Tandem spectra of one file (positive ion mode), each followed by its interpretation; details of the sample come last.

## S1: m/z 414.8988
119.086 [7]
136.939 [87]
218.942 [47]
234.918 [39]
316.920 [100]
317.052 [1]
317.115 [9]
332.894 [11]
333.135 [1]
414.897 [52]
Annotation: Likely inorganic or metal-containing ion. Confidence 0.80. RT = 28 s

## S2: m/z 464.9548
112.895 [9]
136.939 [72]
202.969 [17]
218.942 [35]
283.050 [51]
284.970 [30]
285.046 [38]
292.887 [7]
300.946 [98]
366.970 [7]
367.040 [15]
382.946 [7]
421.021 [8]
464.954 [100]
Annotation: Likely inorganic or metal-containing ion. Confidence 0.80. RT = 29 s

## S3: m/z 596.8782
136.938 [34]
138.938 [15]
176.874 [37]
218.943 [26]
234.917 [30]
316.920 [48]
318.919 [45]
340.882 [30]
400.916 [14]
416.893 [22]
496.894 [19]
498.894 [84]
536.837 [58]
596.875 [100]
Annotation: Likely inorganic or metal-containing ion. Confidence 0.80. RT = 29 s

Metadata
Sample metadata: run type: pooled QC
Data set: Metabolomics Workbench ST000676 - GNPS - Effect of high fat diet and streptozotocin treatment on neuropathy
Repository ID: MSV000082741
